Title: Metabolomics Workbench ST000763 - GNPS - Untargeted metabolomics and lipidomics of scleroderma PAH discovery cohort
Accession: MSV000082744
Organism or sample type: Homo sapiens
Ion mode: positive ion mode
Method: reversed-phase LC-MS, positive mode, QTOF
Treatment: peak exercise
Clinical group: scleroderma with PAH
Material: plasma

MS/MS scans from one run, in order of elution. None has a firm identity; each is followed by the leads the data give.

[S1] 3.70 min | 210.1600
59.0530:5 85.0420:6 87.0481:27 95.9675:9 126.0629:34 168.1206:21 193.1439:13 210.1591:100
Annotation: Best ion formula, uncertain: C11H20N3O+. A better scan would help confirm this.

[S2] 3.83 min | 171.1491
55.0543:9[C4H7+] 58.0661:1 70.0666:2 72.0444:7[C3H6NO+ (loss of C6H13N)] 72.0520:1 84.0798:9[C5H10N+ (loss of C4H9NO)] 88.0758:6[C4H10NO+ (loss of C5H9N)] 88.0842:1 89.0719:2 129.0672:7 129.1012:18[C6H13N2O+ (loss of C3H6)] 143.1193:4 171.1483:100[C9H19N2O+ (precursor)]
Annotation: C9H19N2O+; most likely C9H18N2O as [M+H]+. No structure assigned.

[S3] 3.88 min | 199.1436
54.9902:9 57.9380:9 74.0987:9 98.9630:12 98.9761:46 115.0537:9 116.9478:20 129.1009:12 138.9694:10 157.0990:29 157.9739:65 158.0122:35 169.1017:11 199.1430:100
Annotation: No confident match or formula.

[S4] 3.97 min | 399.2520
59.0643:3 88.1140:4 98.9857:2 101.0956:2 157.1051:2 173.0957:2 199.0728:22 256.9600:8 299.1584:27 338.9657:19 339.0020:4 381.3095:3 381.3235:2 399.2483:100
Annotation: Composition C18H40O7P+; not identified further. A better scan would help confirm this.

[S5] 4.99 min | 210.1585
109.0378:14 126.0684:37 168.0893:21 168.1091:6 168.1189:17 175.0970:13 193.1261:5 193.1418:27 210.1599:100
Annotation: Best ion formula, uncertain: C11H20N3O+. A better scan would help confirm this.

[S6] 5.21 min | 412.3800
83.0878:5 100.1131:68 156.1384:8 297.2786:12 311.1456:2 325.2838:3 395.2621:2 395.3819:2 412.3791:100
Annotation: Best ion formula, uncertain: C25H50NO3+. A better scan would help confirm this.

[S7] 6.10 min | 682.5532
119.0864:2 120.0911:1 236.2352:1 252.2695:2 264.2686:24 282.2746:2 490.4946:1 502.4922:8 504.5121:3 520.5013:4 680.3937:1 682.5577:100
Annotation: Mass differences fit C6H10O5 to 520.5013, C6H12O6 to 502.4922.

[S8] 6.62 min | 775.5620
184.0735:25[C9H12O4+•] 185.0768:7 186.0774:7 385.2724:86 386.2770:100 390.2769:44[C24H38O4+•] 391.2802:40 508.2774:5 509.2887:7 634.5268:48 757.5305:6 760.5822:11 761.5922:5 768.5865:11
Annotation: Best ion formula, uncertain: C46H80O7P+. Another ion of the same compound would help confirm this.

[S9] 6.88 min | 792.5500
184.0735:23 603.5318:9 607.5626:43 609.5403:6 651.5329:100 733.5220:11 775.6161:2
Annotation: Composition C45H79NO8P+; not identified further.

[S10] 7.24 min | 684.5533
201.1635:3[C15H21+] 211.1505:2 215.1797:2[C16H23+] 263.2393:3 295.2431:5[C22H31+] 313.2555:8 337.2718:36[C21H37O3+] 387.2912:29 569.4194:2[C36H57O5+] 624.3229:14 625.3519:6 649.5127:17 667.5283:41[C43H71O5+ (loss of NH3)] 684.5543:100[C43H74NO5+ (precursor)]
Annotation: C43H74NO5+; most likely C43H70O5 as [M+NH4]+. No structure assigned. A better scan would help confirm this.

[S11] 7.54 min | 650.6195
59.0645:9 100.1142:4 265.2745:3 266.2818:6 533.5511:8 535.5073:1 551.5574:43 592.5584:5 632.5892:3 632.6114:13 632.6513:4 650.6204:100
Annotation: Likely inorganic or metal-containing ion.

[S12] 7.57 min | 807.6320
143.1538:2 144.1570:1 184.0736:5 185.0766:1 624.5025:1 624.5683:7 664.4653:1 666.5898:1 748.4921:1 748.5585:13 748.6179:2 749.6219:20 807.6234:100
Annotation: Mass differences fit C3H9N to 748.5585. Small ions: 143.1538 C8H19N2+.

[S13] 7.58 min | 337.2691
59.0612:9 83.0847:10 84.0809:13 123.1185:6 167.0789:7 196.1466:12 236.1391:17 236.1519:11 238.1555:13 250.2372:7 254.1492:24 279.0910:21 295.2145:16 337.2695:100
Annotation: Small ions: 84.0809 C5H10N+, 83.0847 C6H11+.

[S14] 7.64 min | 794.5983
184.0735:16 611.6144:3[C43H79O+] 653.5569:1 653.5804:2[C42H78NaO3+] 735.5190:4 735.5688:2 735.6010:11[C43H85NaO5P+ (loss of CHNO2)] 787.6237:1 787.6580:5 787.6915:2 794.6053:100[C44H86NNaO7P+ (precursor)]
Annotation: Best ion formula, uncertain: C44H86NNaO7P+. A better scan would help confirm this.

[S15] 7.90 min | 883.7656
184.0712:5 236.2348:8 586.5991:11 604.5999:41[C40H78NO2+] 622.6033:7 640.6045:4 764.5906:13 766.6509:100[C46H88NO7+] 784.6614:52[C46H90NO8+ (loss of C6H13N)] 796.5955:4 823.6661:60 824.6369:4 825.6536:52 883.7581:50
Annotation: A weak lead: HexCer 46:2;O2, C52H99NO8, [M+NH4]+.

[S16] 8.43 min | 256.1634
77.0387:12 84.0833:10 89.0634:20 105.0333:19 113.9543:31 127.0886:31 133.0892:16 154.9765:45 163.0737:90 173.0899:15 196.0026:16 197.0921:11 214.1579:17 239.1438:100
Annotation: Unknown.

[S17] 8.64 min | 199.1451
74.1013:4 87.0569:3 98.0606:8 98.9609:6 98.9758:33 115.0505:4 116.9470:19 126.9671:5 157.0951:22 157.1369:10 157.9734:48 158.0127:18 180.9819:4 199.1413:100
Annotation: Small ions: 98.0606 C5H8NO+.

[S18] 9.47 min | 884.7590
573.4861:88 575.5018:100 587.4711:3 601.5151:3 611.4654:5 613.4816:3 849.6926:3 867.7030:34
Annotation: Best ion formula, uncertain: C56H100NO6+.

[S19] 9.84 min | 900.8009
83.0866:6 100.1130:100 589.5172:12[C38H69O4+] 598.4926:4 600.5010:4[C38H66NO4+] 618.4529:5 619.4666:8 620.4712:14 621.4791:6 622.4847:13 883.7397:4 897.8343:9 897.9066:8
Annotation: Composition C57H106NO6+; not identified further. A better scan would help confirm this.

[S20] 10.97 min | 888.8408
565.5516:6 575.4980:4 587.5328:7 589.5525:99[C39H73O3+] 591.5693:100[C39H75O3+] 593.5803:5 601.5173:28 603.5262:10 615.5715:22[C41H75O3+] 617.5849:9[C41H77O3+] 643.5829:3 787.6038:3 871.8029:28 871.8948:3
Annotation: Best ion formula, uncertain: C57H110NO5+.

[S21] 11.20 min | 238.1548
84.0812:18[C5H10N+] 88.1128:15[C5H14N+] 95.0263:7 112.0519:11 137.0377:7 154.0594:9 154.0978:10[C7H12N3O+ (loss of C5H8O)] 155.0801:6 179.0813:6[C9H11N2O2+ (loss of C3H9N)] 196.1087:17[C9H14N3O2+ (loss of C3H6)] 196.1436:28[C10H18N3O+ (loss of C2H2O)] 220.1491:5 221.1472:17 238.1544:100[C12H20N3O2+ (precursor)]
Annotation: Best ion formula, uncertain: C12H20N3O2+. Another ion of the same compound would help confirm this.

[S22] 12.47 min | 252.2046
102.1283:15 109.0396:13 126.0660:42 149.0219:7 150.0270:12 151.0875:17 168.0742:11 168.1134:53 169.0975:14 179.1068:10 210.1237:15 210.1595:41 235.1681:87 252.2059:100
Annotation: Small ions: 102.1283 C6H16N+.

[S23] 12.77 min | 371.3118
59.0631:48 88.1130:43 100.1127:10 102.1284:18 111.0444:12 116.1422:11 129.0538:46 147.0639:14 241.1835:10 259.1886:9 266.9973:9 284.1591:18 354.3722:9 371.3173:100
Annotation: Small ions: 111.0444 C6H7O2+, 102.1284 C6H16N+, 100.1127 C6H14N+.

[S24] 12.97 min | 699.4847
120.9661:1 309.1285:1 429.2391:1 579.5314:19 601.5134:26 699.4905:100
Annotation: Candidate ion formulas, none certain: C39H73O6P2+, score 0.21.

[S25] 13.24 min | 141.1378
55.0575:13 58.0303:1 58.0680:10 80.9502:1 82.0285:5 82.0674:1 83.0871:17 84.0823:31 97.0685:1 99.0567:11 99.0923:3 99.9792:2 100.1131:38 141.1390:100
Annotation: Best ion formula, uncertain: C8H17N2+.

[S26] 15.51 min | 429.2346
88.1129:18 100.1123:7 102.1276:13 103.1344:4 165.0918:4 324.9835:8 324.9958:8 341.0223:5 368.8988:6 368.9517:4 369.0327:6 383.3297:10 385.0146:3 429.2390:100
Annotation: Small ions: 102.1276 C6H16N+, 100.1123 C6H14N+.

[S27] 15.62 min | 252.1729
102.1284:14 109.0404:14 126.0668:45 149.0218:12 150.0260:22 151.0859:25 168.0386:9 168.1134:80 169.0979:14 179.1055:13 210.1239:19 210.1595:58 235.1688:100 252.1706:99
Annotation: Small ions: 102.1284 C6H16N+.

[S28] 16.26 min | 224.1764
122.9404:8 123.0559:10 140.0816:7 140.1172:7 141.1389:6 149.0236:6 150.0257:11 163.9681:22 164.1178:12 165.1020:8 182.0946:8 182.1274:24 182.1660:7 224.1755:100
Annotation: Mass differences fit C2H2O to 182.1660. Small ions: 164.1178 C9H14N3+, 141.1389 C8H17N2+, 140.0816 C6H10N3O+.

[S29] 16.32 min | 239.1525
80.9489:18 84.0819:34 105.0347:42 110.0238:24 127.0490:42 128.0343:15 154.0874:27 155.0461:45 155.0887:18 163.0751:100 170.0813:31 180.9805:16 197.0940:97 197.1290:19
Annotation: Small ions: 170.0813 C8H12NO3+.
